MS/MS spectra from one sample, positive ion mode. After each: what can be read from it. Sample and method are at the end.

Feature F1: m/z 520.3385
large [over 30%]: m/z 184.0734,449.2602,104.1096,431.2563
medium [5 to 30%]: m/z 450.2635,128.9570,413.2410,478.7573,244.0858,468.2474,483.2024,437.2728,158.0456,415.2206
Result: Likely formula C26H50NO7P ([M+H]+, ion C26H51NO7P+). Retention time: 363 s.

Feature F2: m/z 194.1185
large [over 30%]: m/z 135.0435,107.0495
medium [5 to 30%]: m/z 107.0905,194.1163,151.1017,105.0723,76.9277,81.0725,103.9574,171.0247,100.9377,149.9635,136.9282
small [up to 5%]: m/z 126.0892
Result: Tentative composition C11H16NO2+. Confidence 0.85. Retention time: 362 s.
Annotated peaks: 107.0495: C7H7O+ (loss of C4H9NO) | 135.0435: C8H7O2+ (loss of C3H9N) | 194.1163: C11H16NO2+ precursor

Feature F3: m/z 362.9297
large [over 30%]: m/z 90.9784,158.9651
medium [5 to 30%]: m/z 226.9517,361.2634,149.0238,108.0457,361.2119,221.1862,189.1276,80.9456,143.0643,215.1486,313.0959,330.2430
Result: Probably not a sample metabolite as such: salt cluster ion, C2H9O10SNa6+. Confidence 0.97. Retention time: 404 s.

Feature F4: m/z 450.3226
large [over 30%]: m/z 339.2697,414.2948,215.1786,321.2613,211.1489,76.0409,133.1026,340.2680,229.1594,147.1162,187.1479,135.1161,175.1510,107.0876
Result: glycodeoxycholic acid, CC(CCC(=O)NCC(=O)O)C1CCC2C3CCC4CC(O)CCC4(C)C3CC(O)C12C or a close isomer (C26H43NO5, [M+H]+). Retention time: 306 s.

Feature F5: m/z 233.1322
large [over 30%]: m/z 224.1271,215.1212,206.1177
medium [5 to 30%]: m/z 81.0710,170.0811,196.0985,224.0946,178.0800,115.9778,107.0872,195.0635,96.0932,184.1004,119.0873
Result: Tentative composition C18H17+. The call may need more than this one scan. Some main peaks are unassigned, so the spectrum may be mixed. Retention time: 295 s.

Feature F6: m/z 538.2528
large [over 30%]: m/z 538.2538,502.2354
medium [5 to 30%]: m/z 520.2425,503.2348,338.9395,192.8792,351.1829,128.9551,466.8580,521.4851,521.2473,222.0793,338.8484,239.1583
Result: Precursor loses H2O to 520.2425. Retention time: 286 s.

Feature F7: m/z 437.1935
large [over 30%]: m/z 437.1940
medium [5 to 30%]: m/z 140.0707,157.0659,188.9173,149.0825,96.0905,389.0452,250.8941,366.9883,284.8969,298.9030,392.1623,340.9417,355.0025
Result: Tentative composition C24H30NaO6+. This scan alone may not settle the call. Retention time: 329 s.

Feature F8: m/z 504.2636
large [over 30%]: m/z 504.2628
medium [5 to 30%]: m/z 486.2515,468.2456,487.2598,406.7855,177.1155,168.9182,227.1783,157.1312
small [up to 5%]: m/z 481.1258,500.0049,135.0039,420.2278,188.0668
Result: Precursor loses H2O to 486.2515. Retention time: 256 s.

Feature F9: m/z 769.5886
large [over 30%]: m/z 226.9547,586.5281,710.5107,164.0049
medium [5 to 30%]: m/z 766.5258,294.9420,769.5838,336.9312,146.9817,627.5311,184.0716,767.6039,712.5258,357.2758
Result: Tentative composition C48H79O7+. The selected precursor is its M+2 isotope peak. Retention time: 399 s.

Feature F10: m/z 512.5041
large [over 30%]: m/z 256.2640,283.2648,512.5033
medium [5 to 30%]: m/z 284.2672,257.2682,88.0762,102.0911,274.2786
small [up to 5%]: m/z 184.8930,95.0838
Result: The ion is C32H66NO3+. This scan alone may not settle the call. Confidence 0.94. Retention time: 405 s.
Annotated peaks: 88.0762: C4H10NO+ | 102.0911: C5H12NO+ | 256.2640: C16H34NO+ | 283.2648: C18H35O2+ | 512.5033: C32H66NO3+ precursor

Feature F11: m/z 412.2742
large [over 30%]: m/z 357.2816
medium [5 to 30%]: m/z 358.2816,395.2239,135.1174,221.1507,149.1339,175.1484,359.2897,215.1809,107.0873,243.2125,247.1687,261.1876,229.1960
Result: By mass alone: 135.1174 C10H15+. Retention time: 357 s.

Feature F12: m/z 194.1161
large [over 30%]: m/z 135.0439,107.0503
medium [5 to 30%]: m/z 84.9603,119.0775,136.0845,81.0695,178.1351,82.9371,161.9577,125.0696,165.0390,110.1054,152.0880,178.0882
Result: By mass alone: 81.0695 C6H9+. Retention time: 283 s.

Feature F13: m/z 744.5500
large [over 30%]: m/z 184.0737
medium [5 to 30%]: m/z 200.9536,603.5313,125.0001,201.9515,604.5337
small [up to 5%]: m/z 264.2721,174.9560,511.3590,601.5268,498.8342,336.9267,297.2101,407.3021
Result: Tentative composition C41H79NO8P+. Confidence 0.58. Retention time: 385 s.
Annotated peaks: 125.0001: C2H6O4P+ | 184.0737: C5H15NO4P+ | 603.5313: C39H71O4+

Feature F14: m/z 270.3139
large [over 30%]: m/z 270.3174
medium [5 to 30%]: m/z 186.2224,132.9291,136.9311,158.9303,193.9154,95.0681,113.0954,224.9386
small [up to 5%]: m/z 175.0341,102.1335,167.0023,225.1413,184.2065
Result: The ion is C18H40N+. This scan alone may not settle the call. Retention time: 323 s.

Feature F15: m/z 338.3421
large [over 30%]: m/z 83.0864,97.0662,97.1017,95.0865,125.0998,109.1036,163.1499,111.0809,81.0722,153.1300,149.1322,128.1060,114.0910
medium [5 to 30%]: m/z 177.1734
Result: The ion is C22H44NO+. This scan alone may not settle the call. Retention time: 379 s.

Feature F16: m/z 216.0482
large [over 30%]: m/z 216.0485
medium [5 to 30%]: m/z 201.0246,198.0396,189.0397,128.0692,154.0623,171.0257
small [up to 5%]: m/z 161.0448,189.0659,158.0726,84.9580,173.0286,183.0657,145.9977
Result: Tentative composition C12H10NOS+. Retention time: 259 s.

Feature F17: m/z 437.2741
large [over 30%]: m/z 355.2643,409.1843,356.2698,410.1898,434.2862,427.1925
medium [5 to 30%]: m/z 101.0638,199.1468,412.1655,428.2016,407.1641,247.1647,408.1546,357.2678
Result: Tentative composition C25H41O4S+. This scan alone may not settle the call. Some main peaks are unassigned, so the spectrum may be mixed. Retention time: 294 s.

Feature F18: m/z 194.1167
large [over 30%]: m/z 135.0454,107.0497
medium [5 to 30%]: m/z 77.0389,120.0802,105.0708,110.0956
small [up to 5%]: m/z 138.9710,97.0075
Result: The ion is C11H16NO2+. Retention time: 338 s.

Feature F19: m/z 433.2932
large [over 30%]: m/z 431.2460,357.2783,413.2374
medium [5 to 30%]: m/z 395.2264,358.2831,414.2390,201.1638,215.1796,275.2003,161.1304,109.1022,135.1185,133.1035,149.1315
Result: The ion is C24H42NaO5+. This ion alone may not settle the call. Some main peaks are unassigned, so the spectrum may be mixed. Retention time: 358 s.

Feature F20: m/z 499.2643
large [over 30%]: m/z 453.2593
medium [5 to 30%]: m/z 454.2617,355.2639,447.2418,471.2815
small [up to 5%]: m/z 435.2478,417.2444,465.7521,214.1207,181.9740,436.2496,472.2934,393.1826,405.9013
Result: Tentative composition C27H40NaO7+. This scan alone may not settle the call. Confidence 0.77. Retention time: 296 s.
Annotated peaks: 355.2639: C24H35O2+ | 453.2593: C26H38NaO5+ (loss of CH2O2)

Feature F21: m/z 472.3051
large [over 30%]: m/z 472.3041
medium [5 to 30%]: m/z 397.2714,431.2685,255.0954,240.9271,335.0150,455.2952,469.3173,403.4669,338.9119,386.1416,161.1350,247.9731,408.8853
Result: The ion is C26H43NNaO5+. This scan alone may not settle the call. Retention time: 305 s.

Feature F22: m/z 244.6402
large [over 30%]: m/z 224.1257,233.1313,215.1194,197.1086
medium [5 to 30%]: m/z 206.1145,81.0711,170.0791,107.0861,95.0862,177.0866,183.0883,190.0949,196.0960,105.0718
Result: Not annotated. Retention time: 296 s.

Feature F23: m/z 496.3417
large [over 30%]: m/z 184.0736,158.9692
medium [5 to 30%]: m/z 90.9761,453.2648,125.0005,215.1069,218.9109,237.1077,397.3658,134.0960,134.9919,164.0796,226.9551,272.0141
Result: Tentative composition C24H51NO7P+. Confidence 0.57. Retention time: 374 s.
Annotated peaks: 125.0005: C2H6O4P+ | 134.0960: C9H12N+ | 158.9692: CH4O7P+ | 184.0736: C5H15NO4P+ | 215.1069: C14H15O2+

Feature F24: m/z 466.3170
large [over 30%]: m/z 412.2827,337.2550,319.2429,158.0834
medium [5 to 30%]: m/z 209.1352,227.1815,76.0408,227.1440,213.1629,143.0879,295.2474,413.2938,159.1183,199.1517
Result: The ion is C26H44NO6+. This scan alone may not settle the call. Retention time: 253 s.

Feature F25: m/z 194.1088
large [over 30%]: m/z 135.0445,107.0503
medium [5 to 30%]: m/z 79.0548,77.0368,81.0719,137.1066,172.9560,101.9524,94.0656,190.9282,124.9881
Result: Unassigned. Retention time: 247 s.

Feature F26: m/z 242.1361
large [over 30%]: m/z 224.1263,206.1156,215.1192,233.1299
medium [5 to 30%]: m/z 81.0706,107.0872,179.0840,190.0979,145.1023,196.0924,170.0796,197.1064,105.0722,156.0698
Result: Precursor loses H2O to 224.1263, 2 H2O to 206.1156. Retention time: 294 s.

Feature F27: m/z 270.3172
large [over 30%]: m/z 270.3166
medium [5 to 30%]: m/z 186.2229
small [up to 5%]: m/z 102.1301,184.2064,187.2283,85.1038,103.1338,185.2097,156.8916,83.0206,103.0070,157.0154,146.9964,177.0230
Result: The ion is C18H40N+. This scan alone may not settle the call. Retention time: 326 s.

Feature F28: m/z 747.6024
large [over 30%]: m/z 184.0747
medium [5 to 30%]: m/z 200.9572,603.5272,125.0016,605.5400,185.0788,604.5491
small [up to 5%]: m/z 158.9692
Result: Likely formula C41H83N2O7P ([M+H]+, ion C41H84N2O7P+). Class: Glycerophospholipids. Confidence 0.79. Retention time: 385 s.
Annotated peaks: 158.9692: CH4O7P+ | 184.0747: C12H10NO+

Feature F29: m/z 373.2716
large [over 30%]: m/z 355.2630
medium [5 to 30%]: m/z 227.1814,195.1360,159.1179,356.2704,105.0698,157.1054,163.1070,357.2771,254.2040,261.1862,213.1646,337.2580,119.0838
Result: The ion is C24H37O3+. This scan alone may not settle the call. Confidence 0.95. Retention time: 343 s.
Annotated peaks: 105.0698: C8H9+ | 213.1646: C16H21+ | 254.2040: C19H26+• | 261.1862: C17H25O2+ | 355.2630: C24H35O2+ (loss of H2O) | 356.2704: C24H36O2+•

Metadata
Instrument: maXis
Sample: method: polar C18 reverse phase, positive ESI, maXis Q-ToF; medium: fecal culture medium with bile salts; extract: methanol; strain: Clostridiales sp. OBRC5_5; time: 72 h anaerobic incubation; run type: medium control
Dataset: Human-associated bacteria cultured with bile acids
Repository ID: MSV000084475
